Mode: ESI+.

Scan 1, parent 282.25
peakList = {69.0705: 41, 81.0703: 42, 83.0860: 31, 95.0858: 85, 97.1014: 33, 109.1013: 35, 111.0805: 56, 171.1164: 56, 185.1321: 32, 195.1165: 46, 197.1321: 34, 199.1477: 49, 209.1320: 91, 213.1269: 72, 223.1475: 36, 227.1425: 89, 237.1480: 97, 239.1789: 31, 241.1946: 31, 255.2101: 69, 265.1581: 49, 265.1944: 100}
No formula scored well. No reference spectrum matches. RT 49.9 min.

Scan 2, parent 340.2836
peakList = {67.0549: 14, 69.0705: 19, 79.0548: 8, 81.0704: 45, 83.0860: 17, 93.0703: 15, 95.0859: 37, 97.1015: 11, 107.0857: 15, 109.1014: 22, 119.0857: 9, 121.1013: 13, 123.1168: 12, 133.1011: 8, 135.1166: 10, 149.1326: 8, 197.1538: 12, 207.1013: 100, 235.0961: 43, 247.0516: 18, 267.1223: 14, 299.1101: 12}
Small ions: 149.1326 C11H17+, 135.1166 C10H15+, 133.1011 C10H13+, 123.1168 C9H15+, 121.1013 C9H13+, 119.0857 C9H11+, 109.1014 C8H13+, 107.0857 C8H11+, 97.1015 C7H13+, 95.0859 C7H11+. No formula scored well. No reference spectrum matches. RT 49.9 min.

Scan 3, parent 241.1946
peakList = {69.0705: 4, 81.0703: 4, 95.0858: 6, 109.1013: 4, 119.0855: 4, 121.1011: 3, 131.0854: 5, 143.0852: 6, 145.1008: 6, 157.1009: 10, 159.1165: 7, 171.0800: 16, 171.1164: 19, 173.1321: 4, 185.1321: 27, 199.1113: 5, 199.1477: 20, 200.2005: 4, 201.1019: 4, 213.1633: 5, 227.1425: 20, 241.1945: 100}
Small ions: 173.1321 C13H17+, 171.1164 C13H15+, 159.1165 C12H15+, 157.1009 C12H13+, 145.1008 C11H13+, 143.0852 C11H11+, 131.0854 C10H11+, 121.1011 C9H13+, 119.0855 C9H11+, 109.1013 C8H13+, 95.0858 C7H11+. No formula scored well. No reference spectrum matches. RT 50.0 min.

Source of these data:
Organism or sample type: Aspergillus wentii
Acquired on: Q Exactive
Study design: Fungal artificial chromosome mass spectrometry (FAC-MS) study in which Aspergillus species extracts are used to detect metabolites from heterologously expressed biosynthetic gene clusters. Runs cover A. aculeatus, A. terreus and A. wentii, four each.
Project: FAC-MS A terreus
Accession: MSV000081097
